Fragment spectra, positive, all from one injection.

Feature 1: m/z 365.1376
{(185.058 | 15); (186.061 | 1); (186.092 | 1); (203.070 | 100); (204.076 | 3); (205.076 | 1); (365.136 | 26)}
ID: Tentative composition C22H21O5+. RT 15 s.
Annotated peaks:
185.058 C12H9O2+
203.070 C12H11O3+
365.136 precursor
Candidates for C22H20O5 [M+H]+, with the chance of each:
CC(=O)Oc1ccc(C=CC(=O)c2ccc3c(c2O)C=CC(C)(C)O3)cc1, p=22%
none of these, p=78%

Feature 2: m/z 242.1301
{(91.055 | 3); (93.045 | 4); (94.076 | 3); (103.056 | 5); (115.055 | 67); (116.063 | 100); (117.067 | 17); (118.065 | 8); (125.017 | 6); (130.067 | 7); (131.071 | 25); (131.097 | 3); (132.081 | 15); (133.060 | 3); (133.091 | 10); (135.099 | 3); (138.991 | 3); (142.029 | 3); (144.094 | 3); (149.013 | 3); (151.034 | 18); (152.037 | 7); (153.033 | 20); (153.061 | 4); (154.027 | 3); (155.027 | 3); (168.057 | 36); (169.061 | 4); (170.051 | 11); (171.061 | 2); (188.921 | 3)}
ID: By mass alone: 132.081 C9H10N+, 118.065 C8H8N+, 115.055 C9H7+. No confident formula. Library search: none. RT 201 s.

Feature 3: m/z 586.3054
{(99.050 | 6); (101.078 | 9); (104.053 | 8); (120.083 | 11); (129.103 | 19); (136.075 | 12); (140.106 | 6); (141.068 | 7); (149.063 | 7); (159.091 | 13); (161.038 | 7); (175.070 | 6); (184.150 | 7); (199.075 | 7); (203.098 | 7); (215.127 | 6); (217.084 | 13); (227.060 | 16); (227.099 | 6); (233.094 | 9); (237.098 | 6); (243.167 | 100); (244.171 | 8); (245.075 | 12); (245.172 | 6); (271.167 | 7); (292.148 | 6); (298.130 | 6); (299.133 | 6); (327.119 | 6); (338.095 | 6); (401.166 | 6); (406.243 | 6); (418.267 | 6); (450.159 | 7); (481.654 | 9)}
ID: By mass alone: 159.091 C10H11N2+, 129.103 C6H13N2O+. No confident formula. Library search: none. RT 222 s.

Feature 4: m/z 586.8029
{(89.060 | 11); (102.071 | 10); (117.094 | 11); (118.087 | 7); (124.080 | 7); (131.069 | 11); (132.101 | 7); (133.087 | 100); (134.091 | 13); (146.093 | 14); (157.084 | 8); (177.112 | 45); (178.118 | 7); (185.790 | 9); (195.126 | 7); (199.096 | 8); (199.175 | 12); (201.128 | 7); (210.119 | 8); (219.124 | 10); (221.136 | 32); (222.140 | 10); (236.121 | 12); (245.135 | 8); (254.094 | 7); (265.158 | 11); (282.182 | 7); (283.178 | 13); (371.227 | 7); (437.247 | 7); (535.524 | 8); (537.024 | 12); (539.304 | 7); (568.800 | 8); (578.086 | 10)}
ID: By mass alone: 118.087 C5H12NO2+, 89.060 C4H9O2+. No confident formula. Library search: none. RT 286 s.

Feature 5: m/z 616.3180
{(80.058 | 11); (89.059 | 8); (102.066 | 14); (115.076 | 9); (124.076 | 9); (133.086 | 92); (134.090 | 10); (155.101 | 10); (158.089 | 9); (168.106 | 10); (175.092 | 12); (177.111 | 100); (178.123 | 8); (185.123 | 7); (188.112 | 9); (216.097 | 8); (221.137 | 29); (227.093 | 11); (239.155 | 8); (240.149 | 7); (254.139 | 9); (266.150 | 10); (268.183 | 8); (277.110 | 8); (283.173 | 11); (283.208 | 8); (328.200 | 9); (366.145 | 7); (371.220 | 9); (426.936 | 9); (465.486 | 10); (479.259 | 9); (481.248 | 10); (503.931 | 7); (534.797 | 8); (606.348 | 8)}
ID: By mass alone: 124.076 C7H10NO+, 115.076 C6H11O2+, 89.059 C4H9O2+. No confident formula. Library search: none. RT 289 s.

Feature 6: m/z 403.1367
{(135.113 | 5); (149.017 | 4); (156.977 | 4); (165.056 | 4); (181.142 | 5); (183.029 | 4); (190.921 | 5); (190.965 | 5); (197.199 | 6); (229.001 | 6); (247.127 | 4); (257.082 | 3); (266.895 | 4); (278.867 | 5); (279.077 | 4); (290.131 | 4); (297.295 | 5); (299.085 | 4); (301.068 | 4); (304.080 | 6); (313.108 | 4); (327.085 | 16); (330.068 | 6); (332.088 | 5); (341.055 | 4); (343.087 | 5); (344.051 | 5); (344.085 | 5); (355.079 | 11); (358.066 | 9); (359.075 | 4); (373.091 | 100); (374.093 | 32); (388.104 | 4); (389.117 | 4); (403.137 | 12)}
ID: [M+H]+ of C21H22O8; a weak lead is Nobiletin, COc1ccc(-c2cc(=O)c3c(OC)c(OC)c(OC)c(OC)c3o2)cc1OC or something close to it. Likely class: Flavonoids. RT 330 s.
Annotated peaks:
327.085 C18H15O6+ loss of C3H8O2
355.079 C19H15O7+ loss of C2H8O
359.075 C18H15O8+ loss of C3H8
373.091 C19H17O8+ loss of C2H6
403.137 precursor
Candidates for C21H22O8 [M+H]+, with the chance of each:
Nobiletin, COc1ccc(-c2cc(=O)c3c(OC)c(OC)c(OC)c(OC)c3o2)cc1OC, p=26%
Hexamethylquercetagetin, COc1ccc(-c2oc3cc(OC)c(OC)c(OC)c3c(=O)c2OC)cc1OC, p=5%
COc1ccc(OC)c(-c2cc(=O)c3c(OC)c(OC)c(OC)c(OC)c3o2)c1, p=4%
none of these, p=65%

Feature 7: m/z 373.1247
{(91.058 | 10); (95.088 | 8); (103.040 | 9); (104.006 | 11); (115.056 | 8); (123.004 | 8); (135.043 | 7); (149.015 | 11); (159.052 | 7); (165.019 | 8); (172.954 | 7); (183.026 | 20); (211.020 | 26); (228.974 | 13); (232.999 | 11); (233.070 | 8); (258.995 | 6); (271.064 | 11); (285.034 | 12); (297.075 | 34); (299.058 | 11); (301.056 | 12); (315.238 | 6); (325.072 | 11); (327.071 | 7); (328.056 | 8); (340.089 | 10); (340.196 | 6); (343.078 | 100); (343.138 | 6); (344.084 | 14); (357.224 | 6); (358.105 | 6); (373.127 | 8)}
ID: Tentative composition C20H21O7+. Some main peaks are unassigned, so the spectrum may be mixed. RT 350 s.

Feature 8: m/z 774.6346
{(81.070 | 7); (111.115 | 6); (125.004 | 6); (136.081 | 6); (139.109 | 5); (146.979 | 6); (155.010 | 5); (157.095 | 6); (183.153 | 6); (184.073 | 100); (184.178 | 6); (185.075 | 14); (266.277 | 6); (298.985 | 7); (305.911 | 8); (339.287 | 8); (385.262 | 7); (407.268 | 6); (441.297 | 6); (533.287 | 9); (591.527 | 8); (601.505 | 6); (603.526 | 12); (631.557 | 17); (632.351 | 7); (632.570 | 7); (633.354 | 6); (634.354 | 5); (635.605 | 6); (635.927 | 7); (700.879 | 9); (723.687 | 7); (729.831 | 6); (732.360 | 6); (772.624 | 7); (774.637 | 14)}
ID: Likely formula C44H88NO7P ([M+H]+, ion C44H89NO7P+). Likely class: Glycerophospholipids. RT 401 s.
Annotated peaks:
81.070 C6H9+
155.010 C3H8O5P+
339.287 C21H39O3+
407.268 C24H40O3P+
441.297 C21H46O7P+
632.570 C37H79NO4P+
774.637 precursor

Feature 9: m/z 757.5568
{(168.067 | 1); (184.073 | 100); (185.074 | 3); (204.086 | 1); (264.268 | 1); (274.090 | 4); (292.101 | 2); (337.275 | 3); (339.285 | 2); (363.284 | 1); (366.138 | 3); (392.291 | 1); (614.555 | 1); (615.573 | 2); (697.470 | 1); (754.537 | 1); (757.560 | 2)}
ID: A weak lead: PC 34:3, C42H78NO8P, [M+H]+. The selected precursor is its M+1 isotope peak. RT 471 s.

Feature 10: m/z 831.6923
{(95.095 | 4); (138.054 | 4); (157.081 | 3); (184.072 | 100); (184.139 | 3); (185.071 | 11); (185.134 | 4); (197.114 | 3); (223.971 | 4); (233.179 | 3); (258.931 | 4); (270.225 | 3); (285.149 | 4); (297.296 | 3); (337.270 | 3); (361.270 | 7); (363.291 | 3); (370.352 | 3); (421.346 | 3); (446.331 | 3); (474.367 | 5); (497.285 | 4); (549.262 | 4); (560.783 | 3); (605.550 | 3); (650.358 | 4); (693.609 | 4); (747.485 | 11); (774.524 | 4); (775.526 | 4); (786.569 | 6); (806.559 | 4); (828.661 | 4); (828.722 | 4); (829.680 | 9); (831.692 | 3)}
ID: Tentative composition C47H96N2O7P+. RT 484 s.
Annotated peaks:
474.367 C26H53NO4P+
831.692 precursor

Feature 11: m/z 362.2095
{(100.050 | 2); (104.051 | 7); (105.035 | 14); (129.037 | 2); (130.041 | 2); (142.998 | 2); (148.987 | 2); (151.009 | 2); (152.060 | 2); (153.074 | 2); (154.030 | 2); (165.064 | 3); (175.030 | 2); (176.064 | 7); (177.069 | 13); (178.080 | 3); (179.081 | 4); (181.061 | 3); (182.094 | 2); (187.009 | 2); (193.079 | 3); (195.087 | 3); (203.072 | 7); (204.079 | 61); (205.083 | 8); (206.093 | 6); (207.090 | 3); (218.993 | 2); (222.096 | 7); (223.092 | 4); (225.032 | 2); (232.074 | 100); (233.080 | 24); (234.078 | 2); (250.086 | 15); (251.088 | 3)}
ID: Tentative formulas, best first: C16H32N3O4S+ (65% of fragment height). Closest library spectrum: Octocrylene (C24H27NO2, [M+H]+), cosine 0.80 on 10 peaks; too weak to name it. RT 509 s.

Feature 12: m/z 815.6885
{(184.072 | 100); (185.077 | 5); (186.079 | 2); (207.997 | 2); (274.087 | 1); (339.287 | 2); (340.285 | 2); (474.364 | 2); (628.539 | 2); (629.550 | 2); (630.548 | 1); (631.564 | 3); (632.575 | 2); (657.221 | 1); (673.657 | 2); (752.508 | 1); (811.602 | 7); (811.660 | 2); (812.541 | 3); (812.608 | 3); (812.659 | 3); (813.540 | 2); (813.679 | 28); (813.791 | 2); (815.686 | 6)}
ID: A weak lead: SM 42:2;O2, C47H93N2O6P, [M+H]+. The selected precursor is its M+2 isotope peak. RT 512 s.

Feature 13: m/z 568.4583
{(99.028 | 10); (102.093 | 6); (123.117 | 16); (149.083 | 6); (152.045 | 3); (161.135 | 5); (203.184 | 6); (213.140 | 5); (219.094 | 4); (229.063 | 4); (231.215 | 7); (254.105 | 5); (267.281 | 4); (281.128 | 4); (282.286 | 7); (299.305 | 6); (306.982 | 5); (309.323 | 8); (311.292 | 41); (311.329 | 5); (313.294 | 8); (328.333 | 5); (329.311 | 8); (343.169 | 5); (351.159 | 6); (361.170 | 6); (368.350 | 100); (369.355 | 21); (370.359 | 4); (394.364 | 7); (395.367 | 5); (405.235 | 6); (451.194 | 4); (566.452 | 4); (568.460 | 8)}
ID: Tentative composition C33H62NO6+. This scan alone may not settle the call. RT 533 s.
Annotated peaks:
123.117 C9H15+
311.292 C20H39O2+
311.329 C21H43O+
368.350 C23H46NO2+
568.460 precursor
Candidates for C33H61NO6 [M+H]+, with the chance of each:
CCCCCCCCCCCCCCCCCC(=O)OCCN1C(C)(C)CC(OC(=O)CCC(=O)O)CC1(C)C (in silico), p=13%
none of these, p=87%

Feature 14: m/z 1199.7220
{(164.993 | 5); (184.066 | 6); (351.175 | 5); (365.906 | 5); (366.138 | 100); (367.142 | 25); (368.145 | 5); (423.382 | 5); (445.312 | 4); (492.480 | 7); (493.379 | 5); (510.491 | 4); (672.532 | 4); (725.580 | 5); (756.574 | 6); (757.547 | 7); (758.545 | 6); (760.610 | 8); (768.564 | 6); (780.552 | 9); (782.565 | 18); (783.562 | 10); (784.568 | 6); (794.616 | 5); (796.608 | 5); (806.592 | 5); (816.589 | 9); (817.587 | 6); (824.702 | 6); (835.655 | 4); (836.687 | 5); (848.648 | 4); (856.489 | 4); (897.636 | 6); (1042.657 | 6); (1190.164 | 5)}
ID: Tentative composition C58H107N2O23+. RT 541 s.
Annotated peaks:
365.906 C4NO19+
366.138 C14H24NO10+
423.382 C27H51O3+
445.312 C31H41O2+
757.547 C42H77O11+
760.610 C46H82NO7+
768.564 C43H78NO10+
783.562 C44H79O11+
794.616 C46H84NO9+
796.608 C42H86NO12+
806.592 C43H84NO12+
817.587 C41H85O15+
835.655 C45H91N2O11+
848.648 C46H90NO12+
856.489 C40H74NO18+
897.636 C49H89N2O12+
Candidates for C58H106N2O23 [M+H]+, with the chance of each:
GA1 d18:1/14:0, CCCCCCCCCCCCCC=CC(O)C(COC1OC(CO)C(OC2OC(CO)C(OC3OC(CO)C(O)C(OC4OC(CO)C(O)C(O)C4O)C3NC(C)=O)C(O)C2O)C(O)C1O)NC(=O)CCCCCCCCCCCCC, p=10%
GA1 d18:0/36:5, CCCCC=CCCCCCCCC(=O)NC(COC1OC(CO)C(OC2OC(CO)C(OC3OC(CO)C(O)C(OC4OC(CO)C(O)C(O)C4O)C3NC(C)=O)C(O)C2O)C(O)C1O)C(O)CCCCCCCCCCCCCCC, p=8%
Gb4Cer d18:0/14:1, CCCCC=CCCCCCCCC(=O)NC(COC1OC(CO)C(OC2OC(CO)C(OC3OC(CO)C(O)C(OC4OC(CO)C(O)C(O)C4NC(C)=O)C3O)C(O)C2O)C(O)C1O)C(O)CCCCCCCCCCCCCCC, p=7%
Gb4Cer d18:1/14:0, CCCCCCCCCCCCCC=CC(O)C(COC1OC(CO)C(OC2OC(CO)C(OC3OC(CO)C(O)C(OC4OC(CO)C(O)C(O)C4NC(C)=O)C3O)C(O)C2O)C(O)C1O)NC(=O)CCCCCCCCCCCCC, p=5%
GA1 d20:1/12:0, CCCCCCCCCCCCCCCC=CC(O)C(COC1OC(CO)C(OC2OC(CO)C(OC3OC(CO)C(O)C(OC4OC(CO)C(O)C(O)C4O)C3NC(C)=O)C(O)C2O)C(O)C1O)NC(=O)CCCCCCCCCCC, p=4%
none of these, p=66%

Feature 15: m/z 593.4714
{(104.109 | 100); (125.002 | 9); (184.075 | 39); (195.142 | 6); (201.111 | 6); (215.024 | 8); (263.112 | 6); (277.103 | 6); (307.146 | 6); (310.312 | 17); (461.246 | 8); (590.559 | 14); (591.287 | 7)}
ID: Tentative composition C32H67NO6P+. The selected precursor is its M+1 isotope peak. RT 585 s.

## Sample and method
Organism or sample type: Homo sapiens
Acquired on: maXis
Material: sputum
Extract: ethyl acetate and methanol
Method: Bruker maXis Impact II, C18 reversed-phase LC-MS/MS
Clinical group: cystic fibrosis
Dataset: Longitudinal CF Sputum Samples
